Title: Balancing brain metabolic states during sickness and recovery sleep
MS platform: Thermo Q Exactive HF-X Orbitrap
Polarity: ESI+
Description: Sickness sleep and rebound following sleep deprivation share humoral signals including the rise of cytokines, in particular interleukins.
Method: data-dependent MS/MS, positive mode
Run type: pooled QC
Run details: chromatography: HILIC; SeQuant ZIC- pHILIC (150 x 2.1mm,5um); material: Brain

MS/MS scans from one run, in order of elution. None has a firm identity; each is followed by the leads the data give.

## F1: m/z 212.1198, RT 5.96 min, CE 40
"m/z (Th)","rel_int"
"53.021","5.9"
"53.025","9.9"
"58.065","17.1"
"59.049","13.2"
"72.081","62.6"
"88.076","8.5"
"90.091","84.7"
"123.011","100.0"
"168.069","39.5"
By mass alone: 72.081 C4H10N+, 58.065 C3H8N+. The spectrum may be mixed.

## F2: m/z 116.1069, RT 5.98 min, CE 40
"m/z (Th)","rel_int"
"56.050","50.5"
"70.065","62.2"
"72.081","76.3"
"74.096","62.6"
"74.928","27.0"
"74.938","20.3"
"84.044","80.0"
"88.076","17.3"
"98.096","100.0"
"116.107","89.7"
Losses from the precursor: H2O to 98.096, C2H2O to 74.096, C2H6O to 70.065. By mass alone: 98.096 C6H12N+, 88.076 C4H10NO+, 74.096 C4H12N+, 72.081 C4H10N+, 70.065 C4H8N+, 56.050 C3H6N+. The spectrum may be mixed.

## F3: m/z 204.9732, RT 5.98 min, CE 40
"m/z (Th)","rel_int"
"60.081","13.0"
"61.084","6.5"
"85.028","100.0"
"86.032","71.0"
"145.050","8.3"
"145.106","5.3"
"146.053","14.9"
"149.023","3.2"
Not annotated. The spectrum may be mixed.

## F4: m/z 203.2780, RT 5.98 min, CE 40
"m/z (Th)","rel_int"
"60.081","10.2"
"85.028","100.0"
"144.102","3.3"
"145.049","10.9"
No annotation.

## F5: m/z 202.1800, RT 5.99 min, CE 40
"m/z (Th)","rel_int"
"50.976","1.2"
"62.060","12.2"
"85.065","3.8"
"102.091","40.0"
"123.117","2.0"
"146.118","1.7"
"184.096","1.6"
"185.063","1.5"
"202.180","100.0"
[M+H]+ of C11H23NO2; best candidate, uncertain: 4-Hydroxy-1-(2-hydroxyethyl)-2,2,6,6-tetramethylpiperidine, CC1(C)CC(O)CC(C)(C)N1CCO. Class: Piperidines. (p = 0.64).
Peak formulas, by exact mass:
  62.060: C2H8NO+ (loss of C9H16O)
  85.065: C5H9O+ (loss of C6H15NO)
  102.091: C5H12NO+ (loss of C6H12O)
  123.117: C9H15+ (loss of C2H9NO2)
  146.118: C7H16NO2+ (loss of C4H8)
  202.180: precursor
Possible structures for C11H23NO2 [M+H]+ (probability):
  4-Hydroxy-1-(2-hydroxyethyl)-2,2,6,6-tetramethylpiperidine, CC1(C)CC(O)CC(C)(C)N1CCO 0.64
  1-(2-hydroxyethyl)-2,2,5,6-tetramethylpiperidin-4-ol, CC1C(O)CC(C)(C)N(CCO)C1C 0.04
  1-(2-hydroxyethyl)-2,2,5,5-tetramethylpiperidin-4-ol, CC1(C)CN(CCO)C(C)(C)CC1O 0.04
  not listed 0.28

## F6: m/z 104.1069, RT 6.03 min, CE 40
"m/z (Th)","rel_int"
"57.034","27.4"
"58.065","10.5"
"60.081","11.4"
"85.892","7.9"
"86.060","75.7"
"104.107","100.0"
Composition C5H14NO+; not identified further. Possibly formed in the source. The spectrum may be mixed.

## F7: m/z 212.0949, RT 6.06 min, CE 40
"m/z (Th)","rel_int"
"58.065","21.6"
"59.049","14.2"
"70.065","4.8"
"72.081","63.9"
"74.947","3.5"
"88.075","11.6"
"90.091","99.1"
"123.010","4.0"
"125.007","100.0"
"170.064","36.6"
Ion C7H18NO4S+, likely [M+H]+ of C7H17NO4S; structure open. (p = 0.74).
Peak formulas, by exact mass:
  58.065: C3H8N+ (loss of C4H10O4S)
  59.049: C3H7O+ (loss of C4H11NO3S)
  70.065: C4H8N+ (loss of C3H10O4S)
  72.081: C4H10N+ (loss of C3H8O4S)
  88.075: C4H10NO+ (loss of C3H8O3S)
  90.091: C4H12NO+ (loss of C3H6O3S)
Possible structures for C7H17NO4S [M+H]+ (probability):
  C[N+](C)(CCO)CCCS(=O)(=O)[O-] 0.34
  CCN(CCO)CCCS(=O)(=O)O (in silico) 0.04
  not listed 0.62

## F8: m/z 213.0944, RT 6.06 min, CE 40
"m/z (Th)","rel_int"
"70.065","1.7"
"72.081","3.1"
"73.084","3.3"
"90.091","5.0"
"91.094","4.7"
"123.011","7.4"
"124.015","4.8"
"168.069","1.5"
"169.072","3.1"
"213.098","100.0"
By mass alone: 90.091 C4H12NO+. The spectrum may be mixed.

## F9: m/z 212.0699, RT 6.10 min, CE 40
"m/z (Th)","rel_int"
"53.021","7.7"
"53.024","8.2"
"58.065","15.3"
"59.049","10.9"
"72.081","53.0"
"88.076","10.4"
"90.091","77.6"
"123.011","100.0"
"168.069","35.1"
By mass alone: 90.091 C4H12NO+, 88.076 C4H10NO+, 72.081 C4H10N+, 59.049 C3H7O+, 58.065 C3H8N+. Formula candidates: C5H14N3O4S+ (score 0.08, explains 88%). The spectrum may be mixed.

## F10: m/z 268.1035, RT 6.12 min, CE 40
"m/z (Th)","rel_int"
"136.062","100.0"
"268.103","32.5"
Likely Adenosine, Nc1ncnc2c1ncn2C1OC(CO)C(O)C1O or a close isomer (C10H13N5O4, [M+H]+). (p = 0.73).
Peak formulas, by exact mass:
  136.062: C5H6N5+ (loss of C5H8O4)
  268.103: precursor
Possible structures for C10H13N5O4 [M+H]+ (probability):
  Adenosine, Nc1ncnc2c1ncn2C1OC(CO)C(O)C1O 0.42
  not listed 0.58

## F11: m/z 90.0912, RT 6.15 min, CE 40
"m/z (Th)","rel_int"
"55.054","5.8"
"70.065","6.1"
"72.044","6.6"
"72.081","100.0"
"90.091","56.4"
[M+H]+ of C4H11NO; a weak lead is Dimethylethanolamine, CN(C)CCO or something close to it. Class: Organonitrogen compounds. (p = 0.52).
Peak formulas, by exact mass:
  55.054: C4H7+ (loss of H2O + NH3)
  72.081: C4H10N+ (loss of H2O)
  90.091: precursor
Possible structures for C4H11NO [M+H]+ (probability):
  Dimethylethanolamine, CN(C)CCO 0.45
  not listed 0.55

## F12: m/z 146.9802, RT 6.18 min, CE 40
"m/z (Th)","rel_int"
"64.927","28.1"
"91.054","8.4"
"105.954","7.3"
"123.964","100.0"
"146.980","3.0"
Reads as magnesium adduct ion (MgC2H4N2O2Cl+). (p = 0.69)

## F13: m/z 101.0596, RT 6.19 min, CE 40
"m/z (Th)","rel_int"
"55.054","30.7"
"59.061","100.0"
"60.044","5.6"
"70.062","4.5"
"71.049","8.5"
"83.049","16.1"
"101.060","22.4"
Composition C5H9O2+; not identified further. A better scan would help confirm this. The spectrum may be mixed.

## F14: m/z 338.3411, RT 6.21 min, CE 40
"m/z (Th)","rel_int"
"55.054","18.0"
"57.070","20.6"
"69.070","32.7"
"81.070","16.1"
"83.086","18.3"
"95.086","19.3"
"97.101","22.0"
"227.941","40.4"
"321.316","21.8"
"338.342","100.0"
Composition C22H44NO+; not identified further. (p = 1.00).
Peak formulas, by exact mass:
  55.054: C4H7+
  57.070: C4H9+
  69.070: C5H9+
  81.070: C6H9+
  83.086: C6H11+
  95.086: C7H11+
  97.101: C7H13+
  321.316: C22H41O+ (loss of NH3)
  338.342: precursor

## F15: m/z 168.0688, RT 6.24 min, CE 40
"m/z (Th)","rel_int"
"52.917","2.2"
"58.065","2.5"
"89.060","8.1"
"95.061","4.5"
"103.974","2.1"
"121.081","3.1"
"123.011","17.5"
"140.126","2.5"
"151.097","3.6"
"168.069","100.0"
Best ion formula, uncertain: C5H14NO3S+. (p = 0.56).
Peak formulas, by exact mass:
  58.065: C3H8N+ (loss of C2H6O3S)
  89.060: C4H9O2+ (loss of CH5NOS)
  123.011: C3H7O3S+ (loss of C2H7N)
  168.069: precursor
Possible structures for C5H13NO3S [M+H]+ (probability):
  3-(dimethylamino)propane-1-sulfonic acid, CN(C)CCCS(=O)(=O)O 0.30
  not listed 0.70

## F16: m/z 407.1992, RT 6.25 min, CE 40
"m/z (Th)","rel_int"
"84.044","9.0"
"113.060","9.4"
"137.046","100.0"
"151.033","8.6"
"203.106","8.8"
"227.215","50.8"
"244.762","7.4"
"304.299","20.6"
By mass alone: 137.046 C5H5N4O+, 113.060 C6H9O2+, 84.044 C4H6NO+.

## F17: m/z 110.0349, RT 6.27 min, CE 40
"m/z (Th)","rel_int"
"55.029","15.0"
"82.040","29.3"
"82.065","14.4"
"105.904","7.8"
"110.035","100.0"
Ion C4H4N3O+, likely [M+H]+ of C4H3N3O; structure open. (p = 0.89).
Peak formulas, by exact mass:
  55.029: C2H3N2+ (loss of C2HNO)
  82.040: C3H4N3+ (loss of CO)
  110.035: precursor

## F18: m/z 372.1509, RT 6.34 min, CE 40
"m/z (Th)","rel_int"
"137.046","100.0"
Best ion formula, uncertain: C14H22N5O7+. (p = 0.51).
Peak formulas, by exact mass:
  137.046: C5H5N4O+

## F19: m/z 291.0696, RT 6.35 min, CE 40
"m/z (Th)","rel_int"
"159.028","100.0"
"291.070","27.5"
[M+Na]+ of C10H12N4O5; a weak lead is Inosine, O=c1nc[nH]c2c1ncn2C1OC(CO)C(O)C1O or something close to it. (p = 0.52).
Peak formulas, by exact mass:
  159.028: C5H4N4NaO+ (loss of C5H8O4)
  291.070: precursor
Possible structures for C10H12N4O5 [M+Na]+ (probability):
  Inosine, O=c1nc[nH]c2c1ncn2C1OC(CO)C(O)C1O 0.41
  not listed 0.59

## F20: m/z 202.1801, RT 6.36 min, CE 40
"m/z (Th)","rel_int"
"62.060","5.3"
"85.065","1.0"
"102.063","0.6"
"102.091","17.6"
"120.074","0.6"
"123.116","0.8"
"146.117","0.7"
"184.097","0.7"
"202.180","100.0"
[M+H]+ of C11H23NO2; best candidate, uncertain: 4-Hydroxy-1-(2-hydroxyethyl)-2,2,6,6-tetramethylpiperidine, CC1(C)CC(O)CC(C)(C)N1CCO. Class: Piperidines. (p = 0.64).
Peak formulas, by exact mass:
  62.060: C2H8NO+ (loss of C9H16O)
  85.065: C5H9O+ (loss of C6H15NO)
  102.091: C5H12NO+ (loss of C6H12O)
  123.116: C9H15+ (loss of C2H9NO2)
  202.180: precursor
Possible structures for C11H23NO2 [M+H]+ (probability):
  4-Hydroxy-1-(2-hydroxyethyl)-2,2,6,6-tetramethylpiperidine, CC1(C)CC(O)CC(C)(C)N1CCO 0.64
  1-(2-hydroxyethyl)-2,2,5,6-tetramethylpiperidin-4-ol, CC1C(O)CC(C)(C)N(CCO)C1C 0.04
  1-(2-hydroxyethyl)-2,2,5,5-tetramethylpiperidin-4-ol, CC1(C)CN(CCO)C(C)(C)CC1O 0.04
  not listed 0.28

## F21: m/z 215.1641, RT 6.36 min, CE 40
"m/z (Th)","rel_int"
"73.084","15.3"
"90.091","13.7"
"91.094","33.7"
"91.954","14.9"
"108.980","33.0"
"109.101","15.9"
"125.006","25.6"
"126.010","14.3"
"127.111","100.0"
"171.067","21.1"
Best ion formula, uncertain: C12H23O3+. This spectrum alone may not be enough to confirm it. The spectrum may be mixed.

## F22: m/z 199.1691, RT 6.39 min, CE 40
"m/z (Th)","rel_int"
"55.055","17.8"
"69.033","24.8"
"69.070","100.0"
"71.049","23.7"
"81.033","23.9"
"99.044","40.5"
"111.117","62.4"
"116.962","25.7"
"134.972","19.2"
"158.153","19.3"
Ion C12H23O2+, likely [M+H]+ of C12H22O2; structure open. (p = 0.79).
Peak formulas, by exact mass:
  55.055: C4H7+ (loss of C8H16O2)
  69.033: C4H5O+ (loss of C8H18O)
  69.070: C5H9+ (loss of C7H14O2)
  71.049: C4H7O+ (loss of C8H16O)
  81.033: C5H5O+ (loss of C7H18O)
  99.044: C5H7O2+ (loss of C7H16)
  111.117: C8H15+ (loss of C4H8O2)

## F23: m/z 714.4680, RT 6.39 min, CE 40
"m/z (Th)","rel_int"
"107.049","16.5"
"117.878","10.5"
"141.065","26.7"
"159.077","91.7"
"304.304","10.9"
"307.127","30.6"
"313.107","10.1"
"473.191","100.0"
[M+NH4]+ of C40H60N2O8, probably Antioxidant 697, CC(C)(C)c1cc(CCC(=O)OCCNC(=O)C(=O)NCCOC(=O)CCc2cc(C(C)(C)C)c(O)c(C(C)(C)C)c2)cc(C(C)(C)C)c1O. Class: Carboxylic acids and derivatives. (p = 0.85).
Peak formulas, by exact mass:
  107.049: C7H7O+ hydroxybenzyl
  141.065: C6H9N2O2+
  159.077: C6H11N2O3+
  313.107: C18H17O5+
  473.191: C24H29N2O8+
Possible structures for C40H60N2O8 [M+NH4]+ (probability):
  Antioxidant 697, CC(C)(C)c1cc(CCC(=O)OCCNC(=O)C(=O)NCCOC(=O)CCc2cc(C(C)(C)C)c(O)c(C(C)(C)C)c2)cc(C(C)(C)C)c1O 0.85
  not listed 0.15

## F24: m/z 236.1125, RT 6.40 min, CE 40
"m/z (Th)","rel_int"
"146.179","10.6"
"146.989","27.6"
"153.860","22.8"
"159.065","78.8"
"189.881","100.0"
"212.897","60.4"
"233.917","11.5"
Composition C9H18NO6+; not identified further. Much of the strong signal is not assigned to this ion.

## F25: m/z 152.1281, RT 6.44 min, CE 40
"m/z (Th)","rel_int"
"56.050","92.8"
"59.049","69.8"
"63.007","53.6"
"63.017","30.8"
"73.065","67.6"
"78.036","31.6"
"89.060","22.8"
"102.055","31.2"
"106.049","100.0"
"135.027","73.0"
Composition C6H18NO3+; not identified further.

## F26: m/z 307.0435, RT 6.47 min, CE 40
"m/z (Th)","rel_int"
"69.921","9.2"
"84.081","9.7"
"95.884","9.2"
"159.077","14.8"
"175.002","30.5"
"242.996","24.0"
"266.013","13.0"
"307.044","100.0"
Composition C10H12KN4O5+; not identified further. Another ion of the same compound would help confirm this.

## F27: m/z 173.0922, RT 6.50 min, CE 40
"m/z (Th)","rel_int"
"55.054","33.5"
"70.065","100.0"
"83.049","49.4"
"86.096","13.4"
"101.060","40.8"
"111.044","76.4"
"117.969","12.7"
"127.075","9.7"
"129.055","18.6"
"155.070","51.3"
Ion C7H13N2O3+, likely [M+H]+ of C7H12N2O3; structure open. (p = 0.85) The spectrum may be mixed.
Peak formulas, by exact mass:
  55.054: C4H7+ (loss of C3H6N2O3)
  70.065: C4H8N+ (loss of C3H5NO3)
  83.049: C5H7O+ (loss of C2H6N2O2)
  86.096: C5H12N+ (loss of C2HNO3)
  101.060: C5H9O2+ (loss of C2H4N2O)
  111.044: C6H7O2+ (loss of CH6N2O)
  129.055: C6H9O3+ (loss of CH4N2)

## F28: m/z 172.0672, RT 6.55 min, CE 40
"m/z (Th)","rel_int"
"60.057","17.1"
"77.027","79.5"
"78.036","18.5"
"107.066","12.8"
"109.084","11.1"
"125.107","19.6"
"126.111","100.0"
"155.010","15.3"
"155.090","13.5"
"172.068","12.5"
Not annotated. The spectrum may be mixed.

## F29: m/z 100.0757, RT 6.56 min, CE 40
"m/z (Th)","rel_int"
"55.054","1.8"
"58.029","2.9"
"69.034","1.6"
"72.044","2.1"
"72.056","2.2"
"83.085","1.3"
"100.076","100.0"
Ion C5H10NO+, likely [M+H]+ of C5H9NO; structure open. (p = 0.79).
Peak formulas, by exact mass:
  55.054: C4H7+ (loss of CH3NO)
  58.029: C2H4NO+ (loss of C3H6)
  69.034: C4H5O+ (loss of CH5N)
  72.044: C3H6NO+ (loss of C2H4)
  100.076: precursor
Possible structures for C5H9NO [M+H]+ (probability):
  Butyl isocyanate, CCCCN=C=O 0.07
  4-ethylazetidin-2-one, CCC1CC(=O)N1 0.07
  not listed 0.86

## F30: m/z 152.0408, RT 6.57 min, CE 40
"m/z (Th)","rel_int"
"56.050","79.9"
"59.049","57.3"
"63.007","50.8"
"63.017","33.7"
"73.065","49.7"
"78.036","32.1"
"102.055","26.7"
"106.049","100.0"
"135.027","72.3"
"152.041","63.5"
Unknown. The spectrum may be mixed.
